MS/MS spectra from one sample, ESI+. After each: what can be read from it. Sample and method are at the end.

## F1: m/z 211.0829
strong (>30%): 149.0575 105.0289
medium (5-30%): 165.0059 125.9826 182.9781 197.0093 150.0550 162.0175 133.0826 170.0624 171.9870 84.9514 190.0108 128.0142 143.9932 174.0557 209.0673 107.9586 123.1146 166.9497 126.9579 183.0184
Ranked ion formulas (unconfirmed): C8H11N4O3+, score 0.33. RT = 11 s

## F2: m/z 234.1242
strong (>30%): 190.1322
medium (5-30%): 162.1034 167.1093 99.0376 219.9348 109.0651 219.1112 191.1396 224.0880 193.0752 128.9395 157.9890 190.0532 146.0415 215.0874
Mass differences fit CO2 to 190.1322. Ranked ion formulas (unconfirmed): C12H16N3O2+, score 0.13. RT = 101 s

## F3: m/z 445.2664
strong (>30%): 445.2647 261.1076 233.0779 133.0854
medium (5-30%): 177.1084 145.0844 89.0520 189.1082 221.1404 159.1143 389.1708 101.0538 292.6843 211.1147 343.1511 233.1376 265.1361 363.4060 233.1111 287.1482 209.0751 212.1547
Best ion formula, uncertain: C19H41O11+. A better scan would help confirm this. Much of the strong signal is not assigned to this ion. RT = 144 s

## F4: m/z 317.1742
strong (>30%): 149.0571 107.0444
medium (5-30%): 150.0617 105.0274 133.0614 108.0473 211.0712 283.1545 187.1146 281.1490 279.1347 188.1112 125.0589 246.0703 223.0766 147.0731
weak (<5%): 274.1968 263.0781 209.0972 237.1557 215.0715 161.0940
Best ion formula, uncertain: C19H25O4+. Much of the strong signal is not assigned to this ion. RT = 168 s

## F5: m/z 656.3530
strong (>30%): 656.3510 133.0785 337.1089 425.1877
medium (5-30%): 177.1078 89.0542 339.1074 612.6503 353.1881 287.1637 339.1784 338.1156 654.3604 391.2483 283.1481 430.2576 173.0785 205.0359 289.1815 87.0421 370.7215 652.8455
Small ions: 87.0421 C4H7O2+. Ranked ion formulas (unconfirmed): C33H55NO10P+, score 0.10. RT = 175 s

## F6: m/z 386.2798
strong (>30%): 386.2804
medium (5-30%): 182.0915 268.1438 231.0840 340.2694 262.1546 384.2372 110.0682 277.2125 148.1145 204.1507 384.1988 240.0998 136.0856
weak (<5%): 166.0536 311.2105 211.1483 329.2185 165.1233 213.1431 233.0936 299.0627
No annotation. RT = 211 s

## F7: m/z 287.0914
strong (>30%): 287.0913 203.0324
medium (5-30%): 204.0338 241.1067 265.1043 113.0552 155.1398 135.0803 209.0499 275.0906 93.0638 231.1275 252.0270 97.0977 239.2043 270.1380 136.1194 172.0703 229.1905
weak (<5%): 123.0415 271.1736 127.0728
Best ion formula, uncertain: C16H15O5+. RT = 223 s.
Possible structures for C16H14O5 [M+H]+ (probability): Oxypeucedanin, CC1(C)OC1COc1c2ccoc2cc2oc(=O)ccc12 0.10 | something else 0.90
Assigned peaks: m/z 287.0913 C16H15O5+ precursor | m/z 203.0324 C11H7O4+ (C5H8O lost) | m/z 135.0803 C9H11O+ (C7H4O4 lost)

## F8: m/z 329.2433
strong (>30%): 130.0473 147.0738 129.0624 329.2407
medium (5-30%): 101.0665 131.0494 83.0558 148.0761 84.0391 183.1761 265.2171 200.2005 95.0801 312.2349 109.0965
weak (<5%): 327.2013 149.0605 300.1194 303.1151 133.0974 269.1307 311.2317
Best ion formula, uncertain: C17H33N2O4+. A better scan would help confirm this. Much of the strong signal is not assigned to this ion. RT = 232 s

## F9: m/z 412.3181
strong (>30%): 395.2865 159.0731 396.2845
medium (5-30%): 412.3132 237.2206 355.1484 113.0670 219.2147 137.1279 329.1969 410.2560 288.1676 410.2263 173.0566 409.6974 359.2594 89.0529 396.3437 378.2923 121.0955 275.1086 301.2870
Best ion formula, uncertain: C22H42N3O4+. RT = 263 s.
Assigned peaks: m/z 412.3132 C22H42N3O4+ precursor | m/z 396.2845 C21H38N3O4+ (CH4 lost) | m/z 395.2865 C22H39N2O4+ (NH3 lost) | m/z 237.2206 C16H29O+ (C6H13N3O3 lost) | m/z 173.0566 C6H9N2O4+ | m/z 121.0955 C4H13N2O2+

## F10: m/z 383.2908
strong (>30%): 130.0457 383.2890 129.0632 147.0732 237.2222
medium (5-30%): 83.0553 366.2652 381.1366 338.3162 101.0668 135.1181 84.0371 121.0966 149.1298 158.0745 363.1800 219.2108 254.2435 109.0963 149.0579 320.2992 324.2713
The ion is C21H39N2O4+. Much of the strong signal is not assigned to this ion. RT = 265 s

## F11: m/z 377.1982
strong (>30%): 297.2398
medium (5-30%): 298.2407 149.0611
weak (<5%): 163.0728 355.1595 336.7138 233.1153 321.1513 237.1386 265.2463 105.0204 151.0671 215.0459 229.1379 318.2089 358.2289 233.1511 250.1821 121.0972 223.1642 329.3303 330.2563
C16H34NaO6S+; most likely C16H34O6S as [M+Na]+. No structure assigned. A better scan would help confirm this. RT = 272 s.
Possible structures for C16H34O6S [M+Na]+ (probability): 2-(2-dodecoxyethoxy)ethyl hydrogen sulfate, CCCCCCCCCCCCOCCOCCOS(=O)(=O)O 0.33 | something else 0.67
Assigned peaks: m/z 297.2398 C16H34NaO3+ (SO3 lost) | m/z 149.0611 C6H13O2S+

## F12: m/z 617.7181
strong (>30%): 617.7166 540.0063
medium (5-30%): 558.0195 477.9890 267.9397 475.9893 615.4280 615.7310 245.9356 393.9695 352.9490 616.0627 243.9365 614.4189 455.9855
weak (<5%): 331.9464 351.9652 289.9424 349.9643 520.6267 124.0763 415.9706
Likely inorganic or metal-containing ion. RT = 320 s

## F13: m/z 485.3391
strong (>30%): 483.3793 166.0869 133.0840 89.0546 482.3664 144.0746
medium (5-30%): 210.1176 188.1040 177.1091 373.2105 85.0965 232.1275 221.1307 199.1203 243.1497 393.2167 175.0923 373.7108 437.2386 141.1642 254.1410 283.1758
Small ions: 144.0746 C5H10N3O2+, 141.1642 C10H21+. RT = 333 s

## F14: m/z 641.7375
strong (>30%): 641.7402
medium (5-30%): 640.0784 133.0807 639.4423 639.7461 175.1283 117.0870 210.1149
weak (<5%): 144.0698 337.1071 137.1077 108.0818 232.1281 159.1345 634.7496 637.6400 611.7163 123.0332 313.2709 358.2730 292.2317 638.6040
Small ions: 137.1077 C8H13N2+, 108.0818 C7H10N+. RT = 340 s

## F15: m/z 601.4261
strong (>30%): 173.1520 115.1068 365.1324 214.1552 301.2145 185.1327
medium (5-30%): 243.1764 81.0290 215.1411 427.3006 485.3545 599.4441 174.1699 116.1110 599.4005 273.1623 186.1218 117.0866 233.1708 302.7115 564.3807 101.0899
Best ion formula, uncertain: C40H57O4+. Much of the strong signal is not assigned to this ion. RT = 369 s

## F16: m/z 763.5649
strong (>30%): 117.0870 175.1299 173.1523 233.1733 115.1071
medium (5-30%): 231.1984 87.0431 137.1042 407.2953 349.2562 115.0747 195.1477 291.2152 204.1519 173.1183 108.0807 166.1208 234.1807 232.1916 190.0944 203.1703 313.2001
Small ions: 108.0807 C7H10N+, 87.0431 C4H7O2+. RT = 446 s

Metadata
Sample origin: Homo sapiens
MS platform: maXis
Clinical group: healthy
Material: skin
Title: DrugMetabolism
Tags: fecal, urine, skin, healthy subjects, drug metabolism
